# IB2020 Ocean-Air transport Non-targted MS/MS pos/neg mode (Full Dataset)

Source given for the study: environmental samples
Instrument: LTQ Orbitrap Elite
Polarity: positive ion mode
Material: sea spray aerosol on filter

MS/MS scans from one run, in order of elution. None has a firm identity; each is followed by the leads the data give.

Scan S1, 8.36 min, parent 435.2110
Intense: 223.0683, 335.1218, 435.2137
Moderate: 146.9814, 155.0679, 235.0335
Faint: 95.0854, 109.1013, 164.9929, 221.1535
By mass alone: 109.1013 C8H13+, 95.0854 C7H11+.

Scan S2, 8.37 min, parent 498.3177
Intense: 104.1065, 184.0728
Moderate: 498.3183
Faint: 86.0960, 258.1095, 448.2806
Main product ions: 448.2806 C22H43NO6P+, 184.0728 C5H15NO4P+, 104.1065 C5H14NO+. A weak lead: LPC 15:0;O, C23H48NO8P, [M+H]+.

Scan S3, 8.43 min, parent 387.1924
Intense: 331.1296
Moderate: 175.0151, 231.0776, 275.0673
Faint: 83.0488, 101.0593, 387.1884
Neutral losses: C4H8 to 331.1296. Tentative composition C21H32KO4+. Another ion of the same compound would help confirm this.

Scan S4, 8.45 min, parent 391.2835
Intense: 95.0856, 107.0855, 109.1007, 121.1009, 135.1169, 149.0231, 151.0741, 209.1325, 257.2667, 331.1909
Main product ions: 209.1325 C16H17+, 135.1169 C10H15+. Composition C24H39O4+; not identified further.

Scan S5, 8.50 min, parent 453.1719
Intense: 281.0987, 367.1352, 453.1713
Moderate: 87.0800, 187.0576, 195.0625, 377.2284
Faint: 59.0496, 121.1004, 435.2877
Peaks explained: 367.1352 C16H24NaO8+, 281.0987 C12H18NaO6+. Tentative composition C20H30NaO10+.

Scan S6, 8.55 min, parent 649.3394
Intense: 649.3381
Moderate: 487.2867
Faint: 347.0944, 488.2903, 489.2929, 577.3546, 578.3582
Neutral losses: C6H10O5 to 487.2867. Fragments: 487.2867 C23H44NaO9+, 347.0944 C12H20NaO10+. Ion C29H54NaO14+, likely [M+Na]+ of C29H54O14; structure open. Likely class: Glycerolipids.

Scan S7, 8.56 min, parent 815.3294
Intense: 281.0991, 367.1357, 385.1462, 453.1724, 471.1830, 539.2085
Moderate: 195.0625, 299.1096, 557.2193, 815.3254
[M+Na]+ of C36H56O19, probably CC(O)CC(=O)OC(C)CC(=O)OC(C)CC(=O)OC(C)CC(=O)OC(C)CC(=O)OC(C)CC(=O)OC(C)CC(=O)OC(C)CC(=O)OC(C)CC(=O)O. Likely class: Carboxylic acids and derivatives.
Structure candidates for C36H56O19 [M+Na]+, most likely first: 0.79 CC(O)CC(=O)OC(C)CC(=O)OC(C)CC(=O)OC(C)CC(=O)OC(C)CC(=O)OC(C)CC(=O)OC(C)CC(=O)OC(C)CC(=O)OC(C)CC(=O)O; 0.21 none of these

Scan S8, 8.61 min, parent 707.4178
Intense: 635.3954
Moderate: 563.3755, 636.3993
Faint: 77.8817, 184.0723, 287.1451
Ion C33H64NaO14+, likely [M+Na]+ of C33H64O14; structure open. Likely class: Carboxylic acids and derivatives. Another ion of the same compound would help confirm this.

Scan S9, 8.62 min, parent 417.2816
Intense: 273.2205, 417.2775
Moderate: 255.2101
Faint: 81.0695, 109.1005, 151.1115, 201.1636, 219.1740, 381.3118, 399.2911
By mass alone: 151.1115 C10H15O+, 109.1005 C8H13+, 81.0695 C6H9+. Formula candidates: C20H42NaO7+ (73% of fragment height).

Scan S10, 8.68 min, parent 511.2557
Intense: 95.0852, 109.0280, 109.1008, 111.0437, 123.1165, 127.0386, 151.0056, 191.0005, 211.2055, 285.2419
Peaks explained: 285.2419 C17H33O3+, 211.2055 C14H27O+, 191.0005 C6H7O5S+. A weak lead: SQMG 14:0, C23H44O11S, [M+H-H2O]+.

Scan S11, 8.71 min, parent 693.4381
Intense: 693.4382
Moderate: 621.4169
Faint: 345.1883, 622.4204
Tentative composition C33H66NaO13+.
Structure candidates for C33H66O13 [M+Na]+, most likely first: 0.10 CCCCCCCCCCOCCOCCOCCOCCOCCOCCOCCOCCOCCOCCOCCC(=O)O; 0.06 CC(O)COC(C)COC(C)COC(C)COC(C)COC(C)COC(C)COC(C)COC(C)COC(C)COCCC(=O)O; 0.84 none of these

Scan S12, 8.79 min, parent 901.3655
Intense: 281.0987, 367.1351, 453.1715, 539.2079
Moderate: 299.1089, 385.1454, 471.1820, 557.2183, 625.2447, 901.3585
Main product ions: 539.2079 C24H36NaO12+, 471.1820 C20H32NaO11+, 453.1715 C20H30NaO10+, 385.1454 C16H26NaO9+, 367.1351 C16H24NaO8+, 281.0987 C12H18NaO6+. [M+Na]+ of C40H62O21, probably CC(O)CC(=O)OC(C)CC(=O)OC(C)CC(=O)OC(C)CC(=O)OC(C)CC(=O)OC(C)CC(=O)OC(C)CC(=O)OC(C)CC(=O)OC(C)CC(=O)OC(C)CC(=O)O. Likely class: Carboxylic acids and derivatives.
Structure candidates for C40H62O21 [M+Na]+, most likely first: 0.76 CC(O)CC(=O)OC(C)CC(=O)OC(C)CC(=O)OC(C)CC(=O)OC(C)CC(=O)OC(C)CC(=O)OC(C)CC(=O)OC(C)CC(=O)OC(C)CC(=O)OC(C)CC(=O)O; 0.24 none of these

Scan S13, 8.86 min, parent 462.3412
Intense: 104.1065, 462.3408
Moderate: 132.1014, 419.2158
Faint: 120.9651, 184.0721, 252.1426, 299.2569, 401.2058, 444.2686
Assigned ions: 132.1014 C6H14NO2+, 104.1065 C5H14NO+. [M+H]+ of C24H47NO7; probably LDGCC 14:0, CCCCCCCCCCCCCC(=O)OCC(O)COC(OCC[N+](C)(C)C)C(=O)[O-] or a near isomer.
Structure candidates for C24H47NO7 [M+H]+, most likely first: 0.37 LDGCC 14:0, CCCCCCCCCCCCCC(=O)OCC(O)COC(OCC[N+](C)(C)C)C(=O)[O-]; 0.63 none of these

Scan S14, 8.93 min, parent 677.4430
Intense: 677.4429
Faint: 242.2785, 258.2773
Composition C33H66NaO12+; not identified further. Another ion of the same compound would help confirm this.

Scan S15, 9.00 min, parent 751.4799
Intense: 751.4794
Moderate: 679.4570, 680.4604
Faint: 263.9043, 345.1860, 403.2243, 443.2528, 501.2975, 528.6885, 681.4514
Composition C44H68N2O6P+; not identified further. This scan alone may not settle the call.

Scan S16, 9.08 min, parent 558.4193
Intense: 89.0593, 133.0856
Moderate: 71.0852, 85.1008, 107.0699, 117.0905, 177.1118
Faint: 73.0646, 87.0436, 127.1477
Peaks explained: 133.0856 C6H13O3+, 89.0593 C4H9O2+. [M+NH4]+ of C27H56O10; best candidate, uncertain: CCCCCCCCCOCCOCCOCCOCCOCCOCCOCCOCCOCCO. Likely class: Organooxygen compounds.
Structure candidates for C27H56O10 [M+NH4]+, most likely first: 0.54 CCCCCCCCCOCCOCCOCCOCCOCCOCCOCCOCCOCCO; 0.46 none of these

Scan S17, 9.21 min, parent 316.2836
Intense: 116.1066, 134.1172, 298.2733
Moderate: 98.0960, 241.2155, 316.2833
Neutral losses: H2O to 298.2733. Fragments: 298.2733 C18H36NO2+, 134.1172 C6H16NO2+. [M+H]+ of C18H37NO3; probably N,N-bis(2-hydroxypropyl)dodecanamide, CCCCCCCCCCCC(=O)N(CC(C)O)CC(C)O or a near isomer. Likely class: Fatty Acyls.
Structure candidates for C18H37NO3 [M+H]+, most likely first: 0.76 N,N-bis(2-hydroxypropyl)dodecanamide, CCCCCCCCCCCC(=O)N(CC(C)O)CC(C)O; 0.24 none of these

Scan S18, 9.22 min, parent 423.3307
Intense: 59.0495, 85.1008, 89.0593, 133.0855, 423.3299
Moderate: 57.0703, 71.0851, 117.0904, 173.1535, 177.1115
Assigned ions: 177.1115 C8H17O4+, 133.0855 C6H13O3+, 89.0593 C4H9O2+, 85.1008 C6H13+, 71.0851 C5H11+, 59.0495 C3H7O+. Tentatively CCCCCCCCCCOCCOCCOCCOCCOCCOCCO or a related isomer (C22H46O7, [M+H]+). Likely class: Organooxygen compounds.
Structure candidates for C22H46O7 [M+H]+, most likely first: 0.54 CCCCCCCCCCOCCOCCOCCOCCOCCOCCO; 0.46 none of these

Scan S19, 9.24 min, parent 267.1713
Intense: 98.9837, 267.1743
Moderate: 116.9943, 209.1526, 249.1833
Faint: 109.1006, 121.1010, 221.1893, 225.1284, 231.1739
Formula candidates: C12H28O4P+ (57% of fragment height); C17H24NaO+ (57% of fragment height). The first would be C12H27O4P as [M+H]+. Assuming C12H28O4P+: fragment formulas: 121.1010 C9H13+, 109.1006 C8H13+, 98.9837 H4O4P+.

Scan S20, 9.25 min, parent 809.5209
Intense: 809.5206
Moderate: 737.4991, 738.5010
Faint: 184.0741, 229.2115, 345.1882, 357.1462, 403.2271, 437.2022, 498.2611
Tentative composition C39H78NaO15+. Another ion of the same compound would help confirm this.

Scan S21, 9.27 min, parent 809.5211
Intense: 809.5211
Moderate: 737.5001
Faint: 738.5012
Ion C39H78NaO15+, likely [M+Na]+ of C39H78O15; structure open. Another ion of the same compound would help confirm this.

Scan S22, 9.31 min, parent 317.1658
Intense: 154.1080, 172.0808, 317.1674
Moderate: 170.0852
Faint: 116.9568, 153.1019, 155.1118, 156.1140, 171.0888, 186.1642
By mass alone: 154.1080 C6H12N5+.

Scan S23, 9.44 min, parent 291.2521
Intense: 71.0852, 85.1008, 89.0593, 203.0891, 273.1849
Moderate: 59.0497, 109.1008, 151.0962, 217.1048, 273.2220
Fragments: 151.0962 C6H15O4+, 85.1008 C6H13+, 71.0852 C5H11+. Ion C16H35O4+, likely [M+H]+ of C16H34O4; structure open. Likely class: Organooxygen compounds.
Structure candidates for C16H34O4 [M+H]+, most likely first: 0.30 2-[2-(2-decoxyethoxy)ethoxy]ethanol, CCCCCCCCCCOCCOCCOCCO; 0.06 2-[2-[2-(3-methylnonoxy)ethoxy]ethoxy]ethanol, CCCCCCC(C)CCOCCOCCOCCO; 0.06 2-[2-[2-(7-methylnonoxy)ethoxy]ethoxy]ethanol, CCC(C)CCCCCCOCCOCCOCCO; 0.05 2-[2-[2-(4-methylnonoxy)ethoxy]ethoxy]ethanol, CCCCCC(C)CCCOCCOCCOCCO; 0.04 2-[2-[2-(6-methylnonoxy)ethoxy]ethoxy]ethanol, CCCC(C)CCCCCOCCOCCOCCO; 0.49 none of these

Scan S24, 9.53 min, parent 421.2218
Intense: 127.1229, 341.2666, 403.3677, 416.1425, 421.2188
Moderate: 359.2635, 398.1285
Tentative composition C18H38NaO7S+. This scan alone may not settle the call.

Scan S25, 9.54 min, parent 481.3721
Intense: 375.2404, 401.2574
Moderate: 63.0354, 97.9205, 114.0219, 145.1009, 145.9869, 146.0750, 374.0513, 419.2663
Tentative composition C25H53O8+. This scan alone may not settle the call.

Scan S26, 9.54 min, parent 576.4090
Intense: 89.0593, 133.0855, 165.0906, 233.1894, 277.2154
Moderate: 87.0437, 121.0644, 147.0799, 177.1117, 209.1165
Fragments: 277.2154 C18H29O2+, 133.0855 C6H13O3+, 89.0593 C4H9O2+. [M+NH4]+ of C30H54O9; best candidate, uncertain: Anapoe-X-114, CC(C)(C)CC(C)(C)c1ccc(OCCOCCOCCOCCOCCOCCOCCOCCO)cc1.
Structure candidates for C30H54O9 [M+NH4]+, most likely first: 0.52 Anapoe-X-114, CC(C)(C)CC(C)(C)c1ccc(OCCOCCOCCOCCOCCOCCOCCOCCO)cc1; 0.11 CCCCCCCCc1ccc(OCCOCCOCCOCCOCCOCCOCCOCCO)cc1; 0.37 none of these

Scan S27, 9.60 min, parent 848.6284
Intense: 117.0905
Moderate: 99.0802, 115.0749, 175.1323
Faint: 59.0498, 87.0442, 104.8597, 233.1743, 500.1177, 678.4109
[M+NH4]+ of C42H86O15, probably CC(O)COC(C)COC(C)COC(C)COC(C)COC(C)COC(C)COC(C)COC(C)COC(C)COC(C)COC(C)COC(C)COC(C)CO. Likely class: Organooxygen compounds.
Structure candidates for C42H86O15 [M+NH4]+, most likely first: 0.76 CC(O)COC(C)COC(C)COC(C)COC(C)COC(C)COC(C)COC(C)COC(C)COC(C)COC(C)COC(C)COC(C)COC(C)CO; 0.24 none of these

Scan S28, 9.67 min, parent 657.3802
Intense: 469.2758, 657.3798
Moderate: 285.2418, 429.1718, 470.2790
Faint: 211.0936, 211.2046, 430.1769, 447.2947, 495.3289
Tentative composition C32H58NaO12+. Another ion of the same compound would help confirm this.

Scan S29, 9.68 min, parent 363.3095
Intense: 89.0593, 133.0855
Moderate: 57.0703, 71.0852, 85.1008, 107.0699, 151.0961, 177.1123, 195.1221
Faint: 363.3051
Fragments: 195.1221 C8H19O5+, 85.1008 C6H13+, 71.0852 C5H11+. Tentatively 3,6,9,12-Tetraoxatetracosan-1-ol, CCCCCCCCCCCCOCCOCCOCCOCCO or a related isomer (C20H42O5, [M+H]+). Likely class: Organooxygen compounds.
Structure candidates for C20H42O5 [M+H]+, most likely first: 0.65 3,6,9,12-Tetraoxatetracosan-1-ol, CCCCCCCCCCCCOCCOCCOCCOCCO; 0.35 none of these

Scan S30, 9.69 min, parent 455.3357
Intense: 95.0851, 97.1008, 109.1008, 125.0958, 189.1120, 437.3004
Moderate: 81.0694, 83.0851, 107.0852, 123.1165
Formula candidates: C26H47O6+ (78% of fragment height). The first would be C26H46O6 as [M+H]+. Assuming C26H47O6+: fragments: 189.1120 C9H17O4+, 125.0958 C8H13O+.

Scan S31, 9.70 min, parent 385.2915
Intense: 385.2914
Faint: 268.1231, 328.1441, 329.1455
Composition C20H42NaO5+; not identified further. Another ion of the same compound would help confirm this.

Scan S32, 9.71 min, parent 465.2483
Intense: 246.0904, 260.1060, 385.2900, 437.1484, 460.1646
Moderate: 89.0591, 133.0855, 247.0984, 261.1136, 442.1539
By mass alone: 133.0855 C6H13O3+, 89.0591 C4H9O2+.

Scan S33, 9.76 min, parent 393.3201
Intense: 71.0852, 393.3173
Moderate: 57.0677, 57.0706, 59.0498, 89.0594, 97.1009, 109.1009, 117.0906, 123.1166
By mass alone: 117.0906 C6H13O2+, 89.0594 C4H9O2+, 71.0852 C5H11+. Formula candidates: C21H45O6+ (71% of fragment height). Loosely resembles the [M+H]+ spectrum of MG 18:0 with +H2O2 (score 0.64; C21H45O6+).

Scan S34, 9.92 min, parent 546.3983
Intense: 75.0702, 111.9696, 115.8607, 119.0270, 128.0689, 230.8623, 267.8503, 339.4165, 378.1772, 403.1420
Composition C29H56NO8+; not identified further. This scan alone may not settle the call.
